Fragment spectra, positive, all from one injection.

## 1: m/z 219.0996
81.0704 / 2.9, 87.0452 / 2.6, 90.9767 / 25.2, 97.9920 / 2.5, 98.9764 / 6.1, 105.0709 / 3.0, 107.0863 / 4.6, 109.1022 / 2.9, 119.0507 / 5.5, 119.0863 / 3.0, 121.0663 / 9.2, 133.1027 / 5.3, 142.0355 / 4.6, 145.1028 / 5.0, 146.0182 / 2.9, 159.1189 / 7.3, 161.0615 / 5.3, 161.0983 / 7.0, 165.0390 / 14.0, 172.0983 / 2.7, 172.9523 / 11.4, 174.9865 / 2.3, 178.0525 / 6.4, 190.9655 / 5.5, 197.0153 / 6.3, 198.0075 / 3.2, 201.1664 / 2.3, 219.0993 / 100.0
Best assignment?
Ion formula C11H16NaO3+; adduct and structure open. This ion alone may not settle the call. Retention time: 151 s.

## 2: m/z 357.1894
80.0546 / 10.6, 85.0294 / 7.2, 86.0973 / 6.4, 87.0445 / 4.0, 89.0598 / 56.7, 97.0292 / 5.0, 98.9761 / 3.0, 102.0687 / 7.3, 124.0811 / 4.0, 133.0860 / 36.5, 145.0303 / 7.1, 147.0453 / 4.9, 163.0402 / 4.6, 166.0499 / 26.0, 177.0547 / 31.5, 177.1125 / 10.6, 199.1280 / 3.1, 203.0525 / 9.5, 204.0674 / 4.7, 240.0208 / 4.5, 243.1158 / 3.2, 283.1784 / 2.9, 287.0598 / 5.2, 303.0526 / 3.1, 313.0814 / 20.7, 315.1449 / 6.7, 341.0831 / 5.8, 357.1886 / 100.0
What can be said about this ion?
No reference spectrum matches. Formula: undetermined. Fragments with one fitting formula: 133.0860 C6H13O3+, 97.0292 C5H5O2+, 89.0598 C4H9O2+, 87.0445 C4H7O2+, 86.0973 C5H12N+. Often a marker: 133.0860 (polyethylene glycol unit), 89.0598 (polyethylene glycol unit); isomers are possible. Retention time: 153 s.

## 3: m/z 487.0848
85.0286 / 1.5 C4H5O2+, 117.0911 / 4.2 C6H13O2+, 163.0393 / 2.4 C9H7O3+, 166.0517 / 0.9, 175.1340 / 1.6, 185.0421 / 13.0 C6H10NaO5+, 186.0482 / 1.0, 309.2269 / 4.9, 324.0239 / 12.1 C15H9NaO7+•, 324.9958 / 1.0, 325.0313 / 23.0 C15H10NaO7+ loss of C6H10O5, 326.0349 / 4.3, 487.0847 / 100.0 C21H20NaO12+ precursor
What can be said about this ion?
[M+Na]+ of C21H20O12; a weak lead is Hyperoside, O=c1c(OC2OC(CO)C(O)C(O)C2O)c(-c2ccc(O)c(O)c2)oc2cc(O)cc(O)c12 or something close to it. Estimated probability 0.62. Retention time: 153 s.
Chance of each structure for C21H20O12 [M+Na]+: 0.62 Hyperoside, O=c1c(OC2OC(CO)C(O)C(O)C2O)c(-c2ccc(O)c(O)c2)oc2cc(O)cc(O)c12; 0.08 Isoquercitroside, O=c1c(OC2OC(C(O)CO)C(O)C2O)c(-c2ccc(O)c(O)c2)oc2cc(O)cc(O)c12; 0.30 something else

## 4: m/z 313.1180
93.0699 / 6.2 C7H9+, 121.0648 / 100.0 C8H9O+ loss of C9H8N2O3, 122.0681 / 9.7, 148.0758 / 5.6 C9H10NO+ loss of C8H7NO3, 166.0500 / 4.5 C8H8NO3+ loss of C9H9NO, 193.0609 / 30.5 C9H9N2O3+ loss of C8H8O, 313.1178 / 32.9 C17H17N2O4+ precursor
Which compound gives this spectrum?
C17H17N2O4+; most likely C17H16N2O4 as [M+H]+. No structure assigned. A better scan would help confirm this. Estimated probability 0.81. Retention time: 155 s.
Chance of each structure: 0.09 O=C1COc2cc(C(=O)NC3CCCc4occc43)ccc2N1 as [M+H]+; 0.04 Miraxanthin-III, O=C(O)C1=CC(=CC=NCCc2ccc(O)cc2)CC(C(=O)O)N1 as [M+H-H2O]+; 0.03 O=C(C=Cc1ccc([N+](=O)[O-])cc1)NCCc1ccc(O)cc1 as [M+H]+; 0.84 something else

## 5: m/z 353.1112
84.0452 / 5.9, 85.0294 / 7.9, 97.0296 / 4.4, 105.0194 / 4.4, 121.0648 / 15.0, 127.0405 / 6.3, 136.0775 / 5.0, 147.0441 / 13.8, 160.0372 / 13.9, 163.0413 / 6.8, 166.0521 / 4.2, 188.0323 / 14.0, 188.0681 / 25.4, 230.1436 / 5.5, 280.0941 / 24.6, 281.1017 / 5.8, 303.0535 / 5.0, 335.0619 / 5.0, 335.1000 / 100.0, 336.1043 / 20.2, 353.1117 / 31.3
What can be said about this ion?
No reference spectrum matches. Ranked ion formulas (unconfirmed): C17H16F3N2O3+ 0.78. The first would be C17H15F3N2O3 as [M+H]+. Under C17H16F3N2O3+: fragment formulas: 335.1000 C17H14F3N2O2+, 280.0941 C15H13F3NO+, 188.0681 C9H9F3N+, 188.0323 C8H5F3NO+, 160.0372 C7H5F3N+, 147.0441 C9H7O2+, 136.0775 C5H11FNO2+, 121.0648 C8H9O+, 97.0296 C2H6FO3+, 85.0294 C4H5O2+, 84.0452 C4H6NO+. Precursor loses H2O to 335.1000. Retention time: 155 s.

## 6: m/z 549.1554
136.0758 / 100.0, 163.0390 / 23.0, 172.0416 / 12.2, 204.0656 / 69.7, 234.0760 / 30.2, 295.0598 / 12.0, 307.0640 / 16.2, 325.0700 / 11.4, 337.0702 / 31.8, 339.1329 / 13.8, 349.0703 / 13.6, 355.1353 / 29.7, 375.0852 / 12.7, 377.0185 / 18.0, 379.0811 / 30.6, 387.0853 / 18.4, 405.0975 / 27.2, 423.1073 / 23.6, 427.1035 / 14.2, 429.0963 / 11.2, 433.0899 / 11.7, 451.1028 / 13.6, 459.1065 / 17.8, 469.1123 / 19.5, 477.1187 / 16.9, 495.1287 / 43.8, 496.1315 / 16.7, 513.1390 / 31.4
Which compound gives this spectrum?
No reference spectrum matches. Ranked ion formulas (unconfirmed): C28H23F2N4O6+ 0.19. Fragments with one fitting formula: 136.0758 C8H10NO+. Often a marker: 136.0758 (tyrosine immonium); isomers are possible. Retention time: 156 s.

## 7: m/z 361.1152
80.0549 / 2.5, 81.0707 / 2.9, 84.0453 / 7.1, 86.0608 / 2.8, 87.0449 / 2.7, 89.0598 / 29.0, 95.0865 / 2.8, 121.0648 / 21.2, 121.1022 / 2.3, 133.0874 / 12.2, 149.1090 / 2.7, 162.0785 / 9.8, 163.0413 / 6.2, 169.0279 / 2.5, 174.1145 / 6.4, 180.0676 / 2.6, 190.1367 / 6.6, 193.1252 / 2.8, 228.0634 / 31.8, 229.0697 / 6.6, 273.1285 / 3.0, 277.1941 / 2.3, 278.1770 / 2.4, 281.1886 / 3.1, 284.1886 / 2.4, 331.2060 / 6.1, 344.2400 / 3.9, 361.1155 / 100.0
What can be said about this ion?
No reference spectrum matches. Ranked ion formulas (unconfirmed): C14H22N2O7P+ 0.20. Fragments with one fitting formula: 121.0648 C8H9O+, 89.0598 C4H9O2+, 87.0449 C4H7O2+, 86.0608 C4H8NO+, 84.0453 C4H6NO+, 81.0707 C6H9+. Often a marker: 89.0598 (polyethylene glycol unit), 84.0453 (glutamate or glutamine fragment); isomers are possible. Retention time: 156 s.

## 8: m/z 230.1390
75.0444 / 100.0 C3H7O2+ loss of C8H13NO2, 76.0482 / 4.5, 81.0337 / 34.7 C5H5O+ loss of C6H15NO3, 85.0286 / 35.0 C4H5O2+ loss of C7H15NO2, 87.0078 / 14.1 C3H3O3+ loss of C8H17NO, 97.0284 / 8.7 C5H5O2+ loss of C6H15NO2, 99.0441 / 31.2 C5H7O2+ loss of C6H13NO2, 109.0285 / 27.1 C6H5O2+ loss of C5H15NO2, 109.1023 / 5.7, 121.0648 / 8.9 C8H9O+ loss of C3H11NO3, 127.0391 / 25.4 C6H7O3+ loss of C5H13NO, 138.0915 / 32.8 C8H12NO+ loss of C3H8O3, 158.0616 / 4.1, 166.0867 / 24.4 C9H12NO2+ loss of C2H8O2, 198.0524 / 4.4, 198.1125 / 13.8 C10H16NO3+ loss of CH4O, 213.0422 / 5.1
Identity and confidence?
Tentative composition C11H20NO4+. Estimated probability 0.85. Retention time: 158 s.

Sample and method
Organism or sample type: Zea mays with Bacillus subtilis
MS platform: Q-Exactive
Preparation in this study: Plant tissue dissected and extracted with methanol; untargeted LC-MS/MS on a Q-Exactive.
Treatment: Bacillus subtilis inoculation
Material: corn plant tissue
Extract: methanol
Dataset: Corn-Bacillus Interaction V
Keywords: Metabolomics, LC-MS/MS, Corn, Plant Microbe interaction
